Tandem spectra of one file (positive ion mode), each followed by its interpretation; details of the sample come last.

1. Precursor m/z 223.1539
59.050 / 1.00 C3H7O+
103.076 / 0.52 C5H11O2+
149.023 / 0.41
159.969 / 0.13
93.070 / 0.13 C7H9+
177.055 / 0.11
165.055 / 0.11
113.964 / 0.10
91.055 / 0.10 C7H7+
58.066 / 0.07
121.065 / 0.06 C8H9O+
131.975 / 0.06
205.170 / 0.05
79.055 / 0.05 C6H7+
56.943 / 0.05
72.938 / 0.05
89.060 / 0.05 C4H9O2+
141.959 / 0.05
87.045 / 0.04 C4H7O2+
121.029 / 0.04
200.972 / 0.04
69.046 / 0.04
95.050 / 0.04
150.026 / 0.03
65.039 / 0.02
67.055 / 0.02
55.055 / 0.02
178.123 / 0.02
-> Tentatively Tetraglyme, COCCOCCOCCOCCOC or a related isomer (C10H22O5, [M+H]+). Retention time: 203 s.
Possible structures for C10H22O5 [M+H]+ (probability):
Tetraglyme, COCCOCCOCCOCCOC, p=49%
something else, p=51%

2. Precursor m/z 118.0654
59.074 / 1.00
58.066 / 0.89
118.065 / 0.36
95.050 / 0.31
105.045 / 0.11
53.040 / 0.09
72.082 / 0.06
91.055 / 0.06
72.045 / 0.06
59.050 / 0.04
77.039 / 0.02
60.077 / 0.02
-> Best ion formula, uncertain: C8H8N+. The call may need more than this one scan. Retention time: 203 s.

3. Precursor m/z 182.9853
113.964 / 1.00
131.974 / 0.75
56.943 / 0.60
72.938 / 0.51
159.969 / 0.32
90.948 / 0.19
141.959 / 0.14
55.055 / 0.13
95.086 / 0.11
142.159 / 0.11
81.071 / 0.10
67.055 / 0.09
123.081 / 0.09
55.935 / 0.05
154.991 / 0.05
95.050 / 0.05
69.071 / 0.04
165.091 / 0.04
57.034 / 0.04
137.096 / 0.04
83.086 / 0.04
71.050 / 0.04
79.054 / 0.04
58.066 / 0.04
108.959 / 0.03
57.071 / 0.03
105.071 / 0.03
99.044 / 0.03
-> No annotation. Retention time: 203 s.

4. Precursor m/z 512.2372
432.280 / 1.00
89.060 / 0.85 C4H9O2+
133.086 / 0.62 C6H13O3+
177.112 / 0.19 C8H17O4+
433.283 / 0.19
415.254 / 0.19 C18H39O10+ loss of H3NO3S
87.045 / 0.05 C4H7O2+
90.064 / 0.05
416.256 / 0.02
134.090 / 0.02
57.071 / 0.02
221.140 / 0.01
107.071 / 0.01
347.685 / 0.01
181.112 / 0.01
367.088 / 0.01
293.763 / 0.01
-> The ion is C18H42NO13S+. Retention time: 204 s.

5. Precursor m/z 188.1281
170.117 / 1.00 C9H16NO2+ loss of H2O
161.071 / 0.64
125.096 / 0.52 C8H13O+ loss of CH5NO2
55.055 / 0.46 C4H7+
107.086 / 0.28 C8H11+ loss of CH7NO3
83.086 / 0.28 C6H11+
135.080 / 0.28 C9H11O+ loss of 2 H2O + NH3
97.102 / 0.28 C7H13+ loss of C2H5NO3
153.092 / 0.23 C9H13O2+ loss of H2O + NH3
79.055 / 0.19 C6H7+
102.055 / 0.18 C4H8NO2+ loss of C5H10O
142.123 / 0.15 C8H16NO+ loss of CH2O2
81.071 / 0.14 C6H9+
171.121 / 0.14
57.071 / 0.13 C4H9+
93.070 / 0.13 C7H9+ loss of C2H9NO3
143.061 / 0.08
67.055 / 0.08 C5H7+
170.060 / 0.08
91.055 / 0.07 C7H7+ loss of C2H11NO3
124.112 / 0.06 C8H14N+ loss of CH2O2 + H2O
115.054 / 0.06
88.022 / 0.06
57.034 / 0.06 C3H5O+
69.071 / 0.06 C5H9+
95.086 / 0.05 C7H11+ loss of C2H7NO3
105.070 / 0.05 C8H9+ loss of CH9NO3
69.045 / 0.04
-> Ion C9H18NO3+, likely [M+H]+ of C9H17NO3; structure open. Class: Fatty Acyls. Retention time: 208 s.
Possible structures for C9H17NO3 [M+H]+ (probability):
9-amino-9-oxononanoic acid, NC(=O)CCCCCCCC(=O)O, p=41%
something else, p=59%

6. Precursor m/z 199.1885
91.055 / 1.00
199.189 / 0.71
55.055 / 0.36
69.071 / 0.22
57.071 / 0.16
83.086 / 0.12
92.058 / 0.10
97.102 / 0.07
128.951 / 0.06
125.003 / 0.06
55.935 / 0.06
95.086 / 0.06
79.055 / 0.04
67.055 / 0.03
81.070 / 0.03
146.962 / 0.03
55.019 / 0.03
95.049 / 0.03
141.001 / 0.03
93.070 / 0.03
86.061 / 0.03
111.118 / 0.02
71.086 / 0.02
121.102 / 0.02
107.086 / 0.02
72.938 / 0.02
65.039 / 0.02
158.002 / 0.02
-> The ion is C12H24NO+. The selected precursor is its M+1 isotope peak. Retention time: 210 s.

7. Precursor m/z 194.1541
194.154 / 1.00 precursor
89.060 / 0.08
135.044 / 0.07
107.050 / 0.05 C7H7O+ loss of C5H13N
98.061 / 0.04 C5H8NO+ loss of C7H12
67.055 / 0.04 C5H7+
81.071 / 0.04 C6H9+
58.066 / 0.03 C3H8N+
130.017 / 0.03
70.066 / 0.03 C4H8N+
91.055 / 0.02 C7H7+
79.055 / 0.02 C6H7+
93.070 / 0.02 C7H9+
84.081 / 0.02 C5H10N+
55.055 / 0.02 C4H7+
129.020 / 0.01
95.086 / 0.01 C7H11+ loss of C5H9NO
117.070 / 0.01 C9H9+ loss of C3H11NO
107.086 / 0.01 C8H11+ loss of C4H9NO
69.071 / 0.01 C5H9+
133.086 / 0.01
55.019 / 0.01 C3H3O+
105.070 / 0.01 C8H9+ loss of C4H11NO
102.022 / 0.01
56.050 / 0.01 C3H6N+
136.048 / 0.01
95.050 / 0.01 C6H7O+ loss of C6H13N
107.001 / 0.01
-> Best ion formula, uncertain: C12H20NO+. The call may need more than this one scan. Retention time: 213 s.
Possible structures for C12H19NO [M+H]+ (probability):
1-azatricyclo[7.3.1.05,13]tridecan-2-one, O=C1CCC2CCCC3CCCN1C32, p=12%
something else, p=88%

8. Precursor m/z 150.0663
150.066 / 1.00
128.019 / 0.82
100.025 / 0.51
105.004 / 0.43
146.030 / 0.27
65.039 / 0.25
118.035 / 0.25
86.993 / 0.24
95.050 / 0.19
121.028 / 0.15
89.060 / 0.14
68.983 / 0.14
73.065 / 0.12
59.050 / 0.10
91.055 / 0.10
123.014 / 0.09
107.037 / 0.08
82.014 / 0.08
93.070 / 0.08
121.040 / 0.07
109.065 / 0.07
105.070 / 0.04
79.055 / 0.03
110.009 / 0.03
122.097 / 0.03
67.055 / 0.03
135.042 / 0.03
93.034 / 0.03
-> Fragments with one fitting formula: 121.040 C6H5N2O+, 121.028 C7H5O2+, 109.065 C7H9O+, 95.050 C6H7O+, 93.070 C7H9+, 91.055 C7H7+, 89.060 C4H9O2+, 73.065 C4H9O+. Possible markers: 89.060 (polyethylene glycol unit). Retention time: 214 s.

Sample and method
Study organism: Water
Study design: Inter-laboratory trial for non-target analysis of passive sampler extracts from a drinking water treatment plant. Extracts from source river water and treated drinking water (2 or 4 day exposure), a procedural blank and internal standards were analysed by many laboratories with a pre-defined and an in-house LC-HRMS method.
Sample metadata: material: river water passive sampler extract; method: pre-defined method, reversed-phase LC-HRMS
